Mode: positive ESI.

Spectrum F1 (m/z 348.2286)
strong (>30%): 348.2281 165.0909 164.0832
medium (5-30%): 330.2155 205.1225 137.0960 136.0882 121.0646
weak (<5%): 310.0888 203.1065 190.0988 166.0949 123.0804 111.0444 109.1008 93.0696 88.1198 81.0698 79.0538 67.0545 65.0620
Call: Small ions: 137.0960 C9H13O+, 121.0646 C8H9O+. Ranked ion formulas (unconfirmed): C17H35NO4P+ (83% of fragment height). Observed at 7.2 min.

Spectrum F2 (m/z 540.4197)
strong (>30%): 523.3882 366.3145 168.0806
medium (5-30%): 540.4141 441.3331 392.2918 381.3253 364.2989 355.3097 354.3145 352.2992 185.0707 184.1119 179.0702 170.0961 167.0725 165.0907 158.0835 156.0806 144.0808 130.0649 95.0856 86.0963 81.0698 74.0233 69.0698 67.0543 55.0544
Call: Small ions: 170.0961 C12H12N+, 156.0806 C11H10N+, 144.0808 C10H10N+, 130.0649 C9H8N+, 95.0856 C7H11+, 86.0963 C5H12N+, 81.0698 C6H9+, 74.0233 C2H4NO2+, 69.0698 C5H9+, 67.0543 C5H7+, 55.0544 C4H7+. Observed at 7.4 min.

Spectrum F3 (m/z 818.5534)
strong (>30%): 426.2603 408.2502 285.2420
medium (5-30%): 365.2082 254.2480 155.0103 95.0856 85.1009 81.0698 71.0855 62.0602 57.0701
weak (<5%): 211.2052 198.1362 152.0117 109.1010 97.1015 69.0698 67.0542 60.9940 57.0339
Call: Small ions: 95.0856 C7H11+, 85.1009 C6H13+, 81.0698 C6H9+, 71.0855 C5H11+, 62.0602 C2H8NO+, 57.0701 C4H9+. Observed at 7.0 min.

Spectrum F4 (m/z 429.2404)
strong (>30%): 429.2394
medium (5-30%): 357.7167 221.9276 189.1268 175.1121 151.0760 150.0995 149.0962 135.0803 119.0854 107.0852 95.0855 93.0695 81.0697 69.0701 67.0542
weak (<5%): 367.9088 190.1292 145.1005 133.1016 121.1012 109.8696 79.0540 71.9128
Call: Tentatively 12-Ketolithocholic acid, CC(CCC(=O)O)C1CCC2C3CCC4CC(O)CCC4(C)C3CC(=O)C12C (C24H38O4, [M+K]+). Likely class: Steroids and steroid derivatives. This ion alone may not settle the call. Estimated probability 0.60. Observed at 6.6 min.
Peaks: 429.2394 C24H38KO4+ (precursor) | 189.1268 C13H17O+ | 175.1121 C12H15O+ | 151.0760 C9H11O2+ | 149.0962 C10H13O+ | 145.1005 C11H13+ | 135.0803 C9H11O+ | 133.1016 C10H13+ | 121.1012 C9H13+ | 119.0854 C9H11+ | 107.0852 C8H11+ | 95.0855 C7H11+ | 93.0695 C7H9+ | 81.0697 C6H9+ | 79.0540 C6H7+ | 69.0701 C5H9+ | 67.0542 C5H7+

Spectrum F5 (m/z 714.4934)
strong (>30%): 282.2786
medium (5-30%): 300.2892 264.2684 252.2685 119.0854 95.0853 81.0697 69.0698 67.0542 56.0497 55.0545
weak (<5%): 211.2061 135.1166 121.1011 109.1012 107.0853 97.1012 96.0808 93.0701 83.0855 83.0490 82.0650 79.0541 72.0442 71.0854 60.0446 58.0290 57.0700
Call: Ranked ion formulas (unconfirmed): C42H68NO8+ (100% of fragment height). Top candidate: [M+H]+ of C42H67NO8. Under C42H68NO8+: peaks explained: 300.2892 C18H38NO2+, 282.2786 C18H36NO+, 264.2684 C18H34N+, 252.2685 C17H34N+, 119.0854 C9H11+, 95.0853 C7H11+, 93.0701 C7H9+, 83.0855 C6H11+, 81.0697 C6H9+, 69.0698 C5H9+, 67.0542 C5H7+, 57.0700 C4H9+, 56.0497 C3H6N+, 55.0545 C4H7+. Observed at 6.7 min.

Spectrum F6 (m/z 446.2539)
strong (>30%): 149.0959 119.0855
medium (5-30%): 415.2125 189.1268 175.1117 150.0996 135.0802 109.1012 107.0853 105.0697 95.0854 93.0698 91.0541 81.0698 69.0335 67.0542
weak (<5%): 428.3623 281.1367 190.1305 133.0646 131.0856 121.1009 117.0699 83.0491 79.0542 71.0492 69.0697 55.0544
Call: Likely formula C25H32O6 ([M+NH4]+, ion C25H36NO6+). A better scan would help confirm this. Estimated probability 0.84. Observed at 6.8 min.
Structure candidates for C25H32O6 [M+NH4]+, most likely first: Cc1ccc(C2OC(C(O)CO)C3OC(c4ccc(C)c(C)c4)OC(C)C3O2)cc1C (0.12) | Cc1ccc(C2OC3COC(c4ccc(C(C)C)cc4)OC3C(C(O)CO)O2)cc1C (0.08) | Cc1ccc(C2OCC3OC(c4ccc(C(C)C)cc4)OC(C(O)CO)C3O2)cc1C (0.05) | none of these (0.75)
Peaks: 415.2125 C24H31O6+ (loss of CH5N) | 189.1268 C13H17O+ | 175.1117 C12H15O+ | 149.0959 C10H13O+ | 135.0802 C9H11O+ | 119.0855 C9H11+ | 109.1012 C8H13+ | 107.0853 C8H11+ | 105.0697 C8H9+ | 95.0854 C7H11+ | 93.0698 C7H9+ | 91.0541 C7H7+ | 81.0698 C6H9+ | 79.0542 C6H7+ | 69.0335 C4H5O+ | 67.0542 C5H7+ | 55.0544 C4H7+

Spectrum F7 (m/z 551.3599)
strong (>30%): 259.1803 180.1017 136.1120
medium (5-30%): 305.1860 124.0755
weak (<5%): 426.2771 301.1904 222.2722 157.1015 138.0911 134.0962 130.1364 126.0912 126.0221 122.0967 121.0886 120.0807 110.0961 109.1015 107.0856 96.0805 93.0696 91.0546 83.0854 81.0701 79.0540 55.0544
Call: Small ions: 136.1120 C9H14N+, 124.0755 C7H10NO+. Ranked ion formulas (unconfirmed): C32H47N4O4+ (100% of fragment height). Observed at 6.9 min.

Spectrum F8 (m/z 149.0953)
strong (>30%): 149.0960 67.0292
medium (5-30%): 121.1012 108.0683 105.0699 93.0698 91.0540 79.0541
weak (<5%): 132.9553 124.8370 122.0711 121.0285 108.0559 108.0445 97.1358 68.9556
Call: Ion formula probably C10H13O+. May be an in-source fragment. Estimated probability 0.77. Observed at 7.3 min.
Peaks: 149.0960 C10H13O+ (precursor) | 121.1012 C9H13+ (loss of CO) | 105.0699 C8H9+ (loss of C2H4O) | 93.0698 C7H9+ (loss of C3H4O) | 91.0540 C7H7+ (loss of C3H6O) | 79.0541 C6H7+ (loss of C4H6O)

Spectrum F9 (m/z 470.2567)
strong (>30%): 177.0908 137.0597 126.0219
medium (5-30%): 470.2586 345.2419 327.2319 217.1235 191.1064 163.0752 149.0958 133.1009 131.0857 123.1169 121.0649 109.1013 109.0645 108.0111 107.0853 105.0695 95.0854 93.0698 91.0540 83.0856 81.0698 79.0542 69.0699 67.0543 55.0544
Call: Ranked ion formulas (unconfirmed): C24H40NO6S+ (100% of fragment height). Under C24H40NO6S+: fragment formulas: 345.2419 C22H33O3+, 327.2319 C22H31O2+, 191.1064 C12H15O2+, 177.0908 C11H13O2+, 163.0752 C10H11O2+, 149.0958 C10H13O+, 137.0597 C8H9O2+, 133.1009 C10H13+, 131.0857 C10H11+, 126.0219 C2H8NO3S+, 123.1169 C9H15+, 121.0649 C8H9O+, 109.1013 C8H13+, 109.0645 C7H9O+, 108.0111 C2H6NO2S+, 107.0853 C8H11+, 105.0695 C8H9+, 95.0854 C7H11+, 93.0698 C7H9+, 91.0540 C7H7+, 83.0856 C6H11+, 81.0698 C6H9+, 79.0542 C6H7+, 69.0699 C5H9+, 67.0543 C5H7+, 55.0544 C4H7+. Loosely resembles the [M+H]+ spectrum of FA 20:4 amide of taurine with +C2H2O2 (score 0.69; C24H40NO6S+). Observed at 6.7 min.

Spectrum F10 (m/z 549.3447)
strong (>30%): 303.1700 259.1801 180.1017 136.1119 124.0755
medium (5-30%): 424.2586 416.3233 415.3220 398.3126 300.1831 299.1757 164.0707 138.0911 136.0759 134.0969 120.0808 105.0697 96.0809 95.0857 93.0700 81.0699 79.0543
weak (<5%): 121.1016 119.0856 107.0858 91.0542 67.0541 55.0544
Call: Small ions: 138.0911 C8H12NO+, 136.1119 C9H14N+, 136.0759 C8H10NO+, 134.0969 C9H12N+, 124.0755 C7H10NO+, 120.0808 C8H10N+, 105.0697 C8H9+, 96.0809 C6H10N+, 95.0857 C7H11+, 93.0700 C7H9+, 81.0699 C6H9+, 79.0543 C6H7+. Observed at 6.7 min.

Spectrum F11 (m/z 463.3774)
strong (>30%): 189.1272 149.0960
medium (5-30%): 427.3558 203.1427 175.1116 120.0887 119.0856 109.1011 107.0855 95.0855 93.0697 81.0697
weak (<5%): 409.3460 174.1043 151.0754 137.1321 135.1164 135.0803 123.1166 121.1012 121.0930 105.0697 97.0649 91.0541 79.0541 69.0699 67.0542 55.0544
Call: Ion formula probably C29H51O4+. This ion alone may not settle the call. Estimated probability 0.88. Observed at 6.7 min.
Peaks: 427.3558 C29H47O2+ (loss of 2 H2O) | 409.3460 C29H45O+ (loss of 3 H2O) | 203.1427 C14H19O+ | 189.1272 C13H17O+ | 175.1116 C12H15O+ | 149.0960 C10H13O+ | 121.1012 C9H13+ | 119.0856 C9H11+ | 109.1011 C8H13+ | 107.0855 C8H11+ | 95.0855 C7H11+ | 93.0697 C7H9+ | 81.0697 C6H9+ | 67.0542 C5H7+

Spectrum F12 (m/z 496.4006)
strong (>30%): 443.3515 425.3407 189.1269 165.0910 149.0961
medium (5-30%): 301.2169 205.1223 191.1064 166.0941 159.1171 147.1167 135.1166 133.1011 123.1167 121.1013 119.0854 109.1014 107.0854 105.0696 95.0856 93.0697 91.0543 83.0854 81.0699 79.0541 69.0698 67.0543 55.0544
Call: [M+NH4]+ of C29H50O5; a weak lead is Cc1c(C)c2c(c(C)c1O)CCC(C)(CCCC(C)CCCC(C)(O)CCC(O)C(C)(C)O)O2 or something close to it. Estimated probability 0.50. Observed at 6.9 min.
Peaks: 443.3515 C29H47O3+ (loss of 2 H2O + NH3) | 425.3407 C29H45O2+ (loss of H9NO3) | 205.1223 C13H17O2+ | 191.1064 C12H15O2+ | 189.1269 C13H17O+ | 165.0910 C10H13O2+ | 159.1171 C12H15+ | 149.0961 C10H13O+ | 147.1167 C11H15+ | 135.1166 C10H15+ | 133.1011 C10H13+ | 123.1167 C9H15+ | 121.1013 C9H13+ | 119.0854 C9H11+ | 109.1014 C8H13+ | 107.0854 C8H11+ | 105.0696 C8H9+ | 95.0856 C7H11+ | 93.0697 C7H9+ | 91.0543 C7H7+ | 83.0854 C6H11+ | 81.0699 C6H9+ | 79.0541 C6H7+ | 69.0698 C5H9+ | 67.0543 C5H7+ | 55.0544 C4H7+

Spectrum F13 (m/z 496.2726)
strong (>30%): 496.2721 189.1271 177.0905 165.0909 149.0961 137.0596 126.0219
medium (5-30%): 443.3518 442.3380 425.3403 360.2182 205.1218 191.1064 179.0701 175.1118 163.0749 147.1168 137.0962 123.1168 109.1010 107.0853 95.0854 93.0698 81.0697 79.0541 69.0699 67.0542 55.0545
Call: Ion formula probably C26H42NO6S+. Estimated probability 0.70. Observed at 7.4 min.
Structure candidates for C26H41NO6S [M+H]+, most likely first: CC(=CCCC1(C)CCc2c(C)c(O)c(C)c(C)c2O1)CCCC(C)C(=O)NCCS(=O)(=O)O (in silico) (0.11) | none of these (0.89)
Peaks: 496.2721 C26H42NO6S+ (precursor) | 360.2182 C21H30NO4+ (loss of C5H12O2S) | 205.1218 C13H17O2+ | 191.1064 C12H15O2+ | 189.1271 C13H17O+ | 179.0701 C10H11O3+ | 177.0905 C11H13O2+ | 175.1118 C12H15O+ | 165.0909 C10H13O2+ | 163.0749 C10H11O2+ | 149.0961 C10H13O+ | 147.1168 C11H15+ | 137.0962 C9H13O+ | 137.0596 C8H9O2+ | 126.0219 C2H8NO3S+ | 123.1168 C9H15+ | 109.1010 C8H13+ | 107.0853 C8H11+ | 95.0854 C7H11+ | 93.0698 C7H9+ | 81.0697 C6H9+ | 79.0541 C6H7+ | 69.0699 C5H9+ | 67.0542 C5H7+ | 55.0545 C4H7+

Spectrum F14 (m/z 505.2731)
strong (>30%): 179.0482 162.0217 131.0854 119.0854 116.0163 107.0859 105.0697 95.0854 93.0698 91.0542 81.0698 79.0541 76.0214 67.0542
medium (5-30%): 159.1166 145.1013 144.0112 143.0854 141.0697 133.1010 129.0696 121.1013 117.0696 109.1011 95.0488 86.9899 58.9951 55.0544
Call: Ion formula probably C27H41N2O5S+. Estimated probability 0.64. Observed at 6.5 min.
Peaks: 162.0217 C5H8NO3S+ | 159.1166 C12H15+ | 145.1013 C11H13+ | 144.0112 C5H6NO2S+ | 143.0854 C11H11+ | 141.0697 C11H9+ | 133.1010 C10H13+ | 131.0854 C10H11+ | 129.0696 C10H9+ | 121.1013 C9H13+ | 119.0854 C9H11+ | 117.0696 C9H9+ | 116.0163 C4H6NOS+ | 109.1011 C8H13+ | 107.0859 C8H11+ | 105.0697 C8H9+ | 95.0854 C7H11+ | 95.0488 C6H7O+ | 93.0698 C7H9+ | 91.0542 C7H7+ | 86.9899 C3H3OS+ | 81.0698 C6H9+ | 79.0541 C6H7+ | 76.0214 C2H6NS+ | 67.0542 C5H7+ | 58.9951 C2H3S+ | 55.0544 C4H7+

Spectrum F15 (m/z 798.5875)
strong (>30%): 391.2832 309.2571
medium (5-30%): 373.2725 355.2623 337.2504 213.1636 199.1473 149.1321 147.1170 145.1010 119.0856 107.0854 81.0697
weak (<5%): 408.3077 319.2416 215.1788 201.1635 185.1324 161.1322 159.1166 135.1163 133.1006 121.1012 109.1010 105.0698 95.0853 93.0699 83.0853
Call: [2M+NH4]+ of C24H38O4; probably 12-Ketolithocholic acid, CC(CCC(=O)O)C1CCC2C3CCC4CC(O)CCC4(C)C3CC(=O)C12C or a near isomer. Likely class: Steroids and steroid derivatives. This ion alone may not settle the call. Estimated probability 0.78. Observed at 6.6 min.
Peaks: 391.2832 C24H39O4+ | 373.2725 C24H37O3+ | 355.2623 C24H35O2+ | 319.2416 C24H31+ | 309.2571 C23H33+ | 215.1788 C16H23+ | 213.1636 C16H21+ | 201.1635 C15H21+ | 199.1473 C15H19+ | 159.1166 C12H15+ | 149.1321 C11H17+ | 147.1170 C11H15+ | 145.1010 C11H13+ | 121.1012 C9H13+ | 119.0856 C9H11+ | 109.1010 C8H13+ | 107.0854 C8H11+ | 105.0698 C8H9+ | 95.0853 C7H11+ | 93.0699 C7H9+ | 81.0697 C6H9+

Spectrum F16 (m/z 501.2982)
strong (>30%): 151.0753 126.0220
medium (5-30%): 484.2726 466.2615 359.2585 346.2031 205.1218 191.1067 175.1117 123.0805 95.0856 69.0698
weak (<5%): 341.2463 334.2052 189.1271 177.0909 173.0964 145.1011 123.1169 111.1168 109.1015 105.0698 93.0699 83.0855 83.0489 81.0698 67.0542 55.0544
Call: Neutral losses: NH3 to 484.2726. Ranked ion formulas (unconfirmed): C25H45N2O6S+ (100% of fragment height). Top candidate: [M+NH4]+ of C25H41NO6S. Under C25H45N2O6S+: fragment formulas: 484.2726 C25H42NO6S+, 466.2615 C25H40NO5S+, 359.2585 C23H35O3+, 346.2031 C17H32NO4S+, 341.2463 C23H33O2+, 334.2052 C16H32NO4S+, 205.1218 C13H17O2+, 191.1067 C12H15O2+, 175.1117 C12H15O+, 151.0753 C9H11O2+, 126.0220 C2H8NO3S+, 123.0805 C8H11O+, 109.1015 C8H13+, 95.0856 C7H11+, 81.0698 C6H9+, 69.0698 C5H9+. Observed at 7.0 min.

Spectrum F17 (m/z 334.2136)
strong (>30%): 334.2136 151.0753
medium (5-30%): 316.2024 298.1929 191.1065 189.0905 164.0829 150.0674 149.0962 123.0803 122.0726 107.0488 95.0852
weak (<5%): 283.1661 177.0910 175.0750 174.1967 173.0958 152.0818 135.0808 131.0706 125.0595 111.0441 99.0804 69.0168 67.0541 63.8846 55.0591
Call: Small ions: 149.0962 C10H13O+, 123.0803 C8H11O+, 95.0852 C7H11+. Ranked ion formulas (unconfirmed): C18H28N3O3+ (92% of fragment height); C16H33NO4P+ (94% of fragment height). Observed at 7.0 min.

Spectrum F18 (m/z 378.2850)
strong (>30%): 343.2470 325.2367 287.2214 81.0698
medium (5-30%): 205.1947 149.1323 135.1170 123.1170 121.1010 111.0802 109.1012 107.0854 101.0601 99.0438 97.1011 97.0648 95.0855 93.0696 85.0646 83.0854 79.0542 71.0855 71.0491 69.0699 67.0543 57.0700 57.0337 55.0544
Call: Tentatively the lipid MG 16:1;O2 (C19H36O6, [M+NH4]+). Estimated probability 0.58. Observed at 6.7 min.
Peaks: 343.2470 C19H35O5+ (loss of H2O + NH3) | 325.2367 C19H33O4+ (loss of 2 H2O + NH3) | 287.2214 C16H31O4+ (loss of C3H9NO2) | 205.1947 C15H25+ (loss of C4H15NO6) | 149.1323 C11H17+ | 135.1170 C10H15+ | 123.1170 C9H15+ | 121.1010 C9H13+ | 111.0802 C7H11O+ | 109.1012 C8H13+ | 107.0854 C8H11+ | 101.0601 C5H9O2+ | 99.0438 C5H7O2+ | 97.1011 C7H13+ | 97.0648 C6H9O+ | 95.0855 C7H11+ | 93.0696 C7H9+ | 85.0646 C5H9O+ | 83.0854 C6H11+ | 81.0698 C6H9+ | 79.0542 C6H7+ | 71.0855 C5H11+ | 71.0491 C4H7O+ | 69.0699 C5H9+ | 67.0543 C5H7+ | 57.0700 C4H9+ | 57.0337 C3H5O+ | 55.0544 C4H7+

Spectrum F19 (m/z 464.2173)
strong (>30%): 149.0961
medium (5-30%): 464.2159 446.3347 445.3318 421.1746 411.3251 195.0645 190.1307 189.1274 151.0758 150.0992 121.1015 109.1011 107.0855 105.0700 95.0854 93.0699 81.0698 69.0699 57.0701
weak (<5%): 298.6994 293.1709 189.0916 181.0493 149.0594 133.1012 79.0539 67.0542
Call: Small ions: 151.0758 C9H11O2+, 149.0961 C10H13O+, 121.1015 C9H13+, 109.1011 C8H13+, 107.0855 C8H11+, 105.0700 C8H9+, 95.0854 C7H11+, 93.0699 C7H9+, 81.0698 C6H9+, 69.0699 C5H9+, 57.0701 C4H9+. Ranked ion formulas (unconfirmed): C26H30N3O5+ (87% of fragment height). Observed at 7.1 min.

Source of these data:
Source: Mus musculus
MS platform: Q Exactive
Dataset: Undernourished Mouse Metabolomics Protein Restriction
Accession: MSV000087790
